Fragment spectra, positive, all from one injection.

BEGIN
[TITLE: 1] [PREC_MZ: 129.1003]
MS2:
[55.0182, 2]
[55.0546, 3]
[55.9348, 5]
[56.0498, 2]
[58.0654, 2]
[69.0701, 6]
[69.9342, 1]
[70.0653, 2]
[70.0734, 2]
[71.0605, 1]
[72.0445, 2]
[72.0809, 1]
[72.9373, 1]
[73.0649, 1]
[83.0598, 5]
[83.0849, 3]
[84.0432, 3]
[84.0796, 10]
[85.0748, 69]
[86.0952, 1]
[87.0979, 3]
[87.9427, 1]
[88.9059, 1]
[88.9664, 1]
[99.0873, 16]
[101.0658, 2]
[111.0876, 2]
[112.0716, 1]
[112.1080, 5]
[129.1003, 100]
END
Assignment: Neutral losses: CH3NO to 84.0796. By mass alone: 83.0598 C4H7N2+. No confident formula. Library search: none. Retention time: 0.9 min.

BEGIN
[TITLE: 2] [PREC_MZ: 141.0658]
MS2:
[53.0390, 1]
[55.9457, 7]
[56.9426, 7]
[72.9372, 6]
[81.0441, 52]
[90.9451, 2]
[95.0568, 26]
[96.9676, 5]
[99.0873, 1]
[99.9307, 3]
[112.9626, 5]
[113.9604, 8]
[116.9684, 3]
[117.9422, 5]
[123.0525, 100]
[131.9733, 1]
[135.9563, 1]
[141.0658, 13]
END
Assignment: Ion formula C6H9N2O2+; adduct and structure open. This scan alone may not settle the call. Retention time: 1.0 min.

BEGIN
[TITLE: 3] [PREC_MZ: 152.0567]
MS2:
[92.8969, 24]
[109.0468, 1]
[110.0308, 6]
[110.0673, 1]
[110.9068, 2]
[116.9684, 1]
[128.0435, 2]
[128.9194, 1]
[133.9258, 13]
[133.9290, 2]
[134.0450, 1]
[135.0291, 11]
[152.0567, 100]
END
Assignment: Ion formula C5H6N5O+; adduct and structure open. This scan alone may not settle the call. Retention time: 1.0 min.

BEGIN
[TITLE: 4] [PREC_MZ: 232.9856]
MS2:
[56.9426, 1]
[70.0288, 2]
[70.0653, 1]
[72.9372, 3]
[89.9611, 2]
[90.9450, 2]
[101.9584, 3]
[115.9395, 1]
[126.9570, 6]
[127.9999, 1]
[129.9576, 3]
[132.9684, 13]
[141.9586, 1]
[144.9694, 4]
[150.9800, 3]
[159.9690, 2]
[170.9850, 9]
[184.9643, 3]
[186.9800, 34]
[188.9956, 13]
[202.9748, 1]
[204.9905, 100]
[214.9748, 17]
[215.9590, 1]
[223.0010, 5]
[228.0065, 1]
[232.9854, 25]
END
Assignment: Likely inorganic or metal-containing ion. Retention time: 1.0 min.

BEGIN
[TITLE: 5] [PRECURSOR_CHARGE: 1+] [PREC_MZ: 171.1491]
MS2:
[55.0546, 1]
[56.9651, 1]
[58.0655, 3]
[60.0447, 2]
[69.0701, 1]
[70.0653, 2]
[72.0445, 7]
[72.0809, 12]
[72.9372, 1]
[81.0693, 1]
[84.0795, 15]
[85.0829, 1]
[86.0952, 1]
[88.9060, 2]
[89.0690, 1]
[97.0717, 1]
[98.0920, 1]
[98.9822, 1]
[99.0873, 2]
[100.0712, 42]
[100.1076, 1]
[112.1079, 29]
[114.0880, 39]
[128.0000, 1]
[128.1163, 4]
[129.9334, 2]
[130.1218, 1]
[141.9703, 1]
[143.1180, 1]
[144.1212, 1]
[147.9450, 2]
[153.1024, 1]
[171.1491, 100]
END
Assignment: Best ion formula, uncertain: C9H19N2O+. Possibly formed in the source. Retention time: 1.0 min.

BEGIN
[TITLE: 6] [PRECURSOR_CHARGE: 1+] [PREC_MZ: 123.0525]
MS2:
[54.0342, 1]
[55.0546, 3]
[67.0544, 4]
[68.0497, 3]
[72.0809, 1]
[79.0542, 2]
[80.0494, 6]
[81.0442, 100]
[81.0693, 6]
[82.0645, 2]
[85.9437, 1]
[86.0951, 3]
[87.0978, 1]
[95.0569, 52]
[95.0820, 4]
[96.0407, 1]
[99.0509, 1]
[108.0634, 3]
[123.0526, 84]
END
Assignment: Neutral losses: CO to 95.0569. By mass alone: 81.0442 C4H5N2+. No confident formula. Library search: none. Retention time: 1.0 min.

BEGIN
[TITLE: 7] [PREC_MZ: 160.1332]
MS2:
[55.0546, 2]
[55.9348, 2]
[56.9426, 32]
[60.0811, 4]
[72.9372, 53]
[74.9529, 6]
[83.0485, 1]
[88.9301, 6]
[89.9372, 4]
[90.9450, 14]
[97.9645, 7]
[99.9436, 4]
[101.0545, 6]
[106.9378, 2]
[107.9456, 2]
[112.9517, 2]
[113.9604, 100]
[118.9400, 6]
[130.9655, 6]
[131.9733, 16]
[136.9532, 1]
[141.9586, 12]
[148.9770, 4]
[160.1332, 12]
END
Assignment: Best ion formula, uncertain: C8H18NO2+. Some main peaks are unassigned, so the spectrum may be mixed. Retention time: 1.0 min.

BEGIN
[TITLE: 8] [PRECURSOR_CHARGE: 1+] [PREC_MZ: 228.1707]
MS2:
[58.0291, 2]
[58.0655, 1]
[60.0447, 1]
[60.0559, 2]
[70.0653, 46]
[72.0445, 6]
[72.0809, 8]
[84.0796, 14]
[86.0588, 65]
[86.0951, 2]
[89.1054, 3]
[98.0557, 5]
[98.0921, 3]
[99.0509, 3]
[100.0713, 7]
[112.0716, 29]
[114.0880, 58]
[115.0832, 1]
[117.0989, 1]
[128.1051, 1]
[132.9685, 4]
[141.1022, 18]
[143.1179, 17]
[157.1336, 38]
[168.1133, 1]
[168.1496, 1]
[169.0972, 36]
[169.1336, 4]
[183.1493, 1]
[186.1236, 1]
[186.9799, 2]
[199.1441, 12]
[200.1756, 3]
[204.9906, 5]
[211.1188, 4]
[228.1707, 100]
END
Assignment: Best ion formula, uncertain: C11H22N3O2+. Retention time: 1.0 min.
Annotated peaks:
m/z 228.1707 C11H22N3O2+ (precursor)
m/z 200.1756 C10H22N3O+
m/z 199.1441 C10H19N2O2+
m/z 169.1336 C9H17N2O+
m/z 169.0972 C8H13N2O2+
m/z 157.1336 C8H17N2O+
m/z 143.1179 C7H15N2O+
m/z 141.1022 C7H13N2O+
m/z 86.0588 C4H8NO+
m/z 84.0796 C5H10N+
m/z 72.0809 C4H10N+
m/z 72.0445 C3H6NO+
m/z 70.0653 C4H8N+

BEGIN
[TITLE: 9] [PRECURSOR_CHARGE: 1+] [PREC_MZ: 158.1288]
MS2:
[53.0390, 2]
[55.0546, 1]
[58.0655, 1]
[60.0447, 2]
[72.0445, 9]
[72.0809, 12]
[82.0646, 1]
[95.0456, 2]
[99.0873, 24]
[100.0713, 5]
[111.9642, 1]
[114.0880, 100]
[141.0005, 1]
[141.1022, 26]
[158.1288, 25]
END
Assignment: Ion C7H16N3O+, likely [M+H]+ of C7H15N3O; structure open. Some main peaks are unassigned, so the spectrum may be mixed. Retention time: 1.0 min.

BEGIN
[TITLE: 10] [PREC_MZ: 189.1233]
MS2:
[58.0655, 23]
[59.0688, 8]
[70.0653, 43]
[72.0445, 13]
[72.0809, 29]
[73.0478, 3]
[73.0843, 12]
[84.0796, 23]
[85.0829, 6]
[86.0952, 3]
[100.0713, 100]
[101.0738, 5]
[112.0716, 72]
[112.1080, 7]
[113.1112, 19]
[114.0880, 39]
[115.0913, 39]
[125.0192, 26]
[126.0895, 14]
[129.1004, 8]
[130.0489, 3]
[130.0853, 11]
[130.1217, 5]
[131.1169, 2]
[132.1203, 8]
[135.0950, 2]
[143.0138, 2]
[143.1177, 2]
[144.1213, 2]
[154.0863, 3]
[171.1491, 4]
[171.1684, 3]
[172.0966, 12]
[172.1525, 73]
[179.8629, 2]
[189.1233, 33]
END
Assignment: Ion C8H17N2O3+, likely [M+H]+ of C8H16N2O3; structure open. Retention time: 1.0 min.

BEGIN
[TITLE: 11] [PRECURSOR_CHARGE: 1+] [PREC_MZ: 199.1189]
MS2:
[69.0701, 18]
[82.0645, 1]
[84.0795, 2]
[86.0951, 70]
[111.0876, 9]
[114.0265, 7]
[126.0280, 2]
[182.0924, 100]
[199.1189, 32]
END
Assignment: Ion C8H15N4O2+, likely [M+H]+ of C8H14N4O2; structure open. Retention time: 1.0 min.
Annotated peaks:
m/z 199.1189 C8H15N4O2+ (precursor)
m/z 182.0924 C8H12N3O2+
m/z 86.0951 C5H12N+
m/z 69.0701 C5H9+
Ranked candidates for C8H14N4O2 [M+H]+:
CCC(C)C(N)c1nc(C(N)=O)no1 (0.14)
CC(C)CC(N)c1nc(C(N)=O)no1 (0.04)
none of these (0.82)

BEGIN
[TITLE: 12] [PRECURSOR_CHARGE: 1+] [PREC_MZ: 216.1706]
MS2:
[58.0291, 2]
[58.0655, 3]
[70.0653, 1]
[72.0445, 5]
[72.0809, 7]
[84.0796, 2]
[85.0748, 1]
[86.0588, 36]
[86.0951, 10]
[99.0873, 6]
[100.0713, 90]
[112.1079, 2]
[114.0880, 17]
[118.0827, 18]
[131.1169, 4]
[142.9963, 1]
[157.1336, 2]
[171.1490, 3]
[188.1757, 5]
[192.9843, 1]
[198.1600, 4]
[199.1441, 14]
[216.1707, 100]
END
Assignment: Best ion formula, uncertain: C10H22N3O2+. The call may need more than this one scan. Retention time: 1.0 min.

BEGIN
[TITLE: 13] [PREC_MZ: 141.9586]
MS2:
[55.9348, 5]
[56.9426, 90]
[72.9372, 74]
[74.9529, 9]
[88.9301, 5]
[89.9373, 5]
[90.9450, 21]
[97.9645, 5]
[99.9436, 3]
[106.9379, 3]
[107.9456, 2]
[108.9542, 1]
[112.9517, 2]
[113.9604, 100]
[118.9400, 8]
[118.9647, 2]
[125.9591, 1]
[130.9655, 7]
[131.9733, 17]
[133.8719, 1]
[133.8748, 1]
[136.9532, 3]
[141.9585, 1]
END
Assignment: Likely inorganic or metal-containing ion. Retention time: 1.0 min.

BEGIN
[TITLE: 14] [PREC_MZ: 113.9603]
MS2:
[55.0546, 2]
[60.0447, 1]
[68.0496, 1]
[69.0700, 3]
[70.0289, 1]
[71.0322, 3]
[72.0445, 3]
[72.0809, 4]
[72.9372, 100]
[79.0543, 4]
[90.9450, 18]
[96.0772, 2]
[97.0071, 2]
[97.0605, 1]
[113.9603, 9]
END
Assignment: Likely inorganic or metal-containing ion. Retention time: 1.1 min.

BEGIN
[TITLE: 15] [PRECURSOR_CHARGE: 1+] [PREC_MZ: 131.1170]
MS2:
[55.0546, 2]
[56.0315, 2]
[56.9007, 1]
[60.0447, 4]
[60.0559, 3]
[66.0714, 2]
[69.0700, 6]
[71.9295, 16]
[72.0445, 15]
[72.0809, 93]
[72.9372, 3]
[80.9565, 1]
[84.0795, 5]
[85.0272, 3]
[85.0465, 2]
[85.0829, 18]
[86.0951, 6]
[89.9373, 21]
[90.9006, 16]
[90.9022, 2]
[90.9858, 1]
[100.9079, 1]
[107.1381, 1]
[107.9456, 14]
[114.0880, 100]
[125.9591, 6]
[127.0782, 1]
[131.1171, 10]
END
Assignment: Ion C6H15N2O+, likely [M+H]+ of C6H14N2O; structure open. Retention time: 1.1 min.

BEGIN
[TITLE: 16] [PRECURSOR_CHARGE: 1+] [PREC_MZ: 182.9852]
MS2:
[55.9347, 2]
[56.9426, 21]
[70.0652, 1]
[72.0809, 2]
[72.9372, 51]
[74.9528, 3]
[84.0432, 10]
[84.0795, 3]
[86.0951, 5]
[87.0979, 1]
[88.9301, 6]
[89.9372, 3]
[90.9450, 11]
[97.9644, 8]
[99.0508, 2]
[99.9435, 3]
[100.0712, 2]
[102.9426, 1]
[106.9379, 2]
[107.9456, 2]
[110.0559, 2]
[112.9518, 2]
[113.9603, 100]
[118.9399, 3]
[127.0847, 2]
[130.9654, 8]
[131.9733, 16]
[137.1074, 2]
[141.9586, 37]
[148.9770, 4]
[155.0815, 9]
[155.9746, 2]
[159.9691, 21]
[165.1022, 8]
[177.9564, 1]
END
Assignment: Likely inorganic or metal-containing ion. Retention time: 1.1 min.

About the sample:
Sample origin: Caenorhabditis elegans
Mass spectrometer: Q Exactive HF
Method: positive ion mode
Material: spent medium (exo-metabolome)
Genotype: cest-33 mutant
Study: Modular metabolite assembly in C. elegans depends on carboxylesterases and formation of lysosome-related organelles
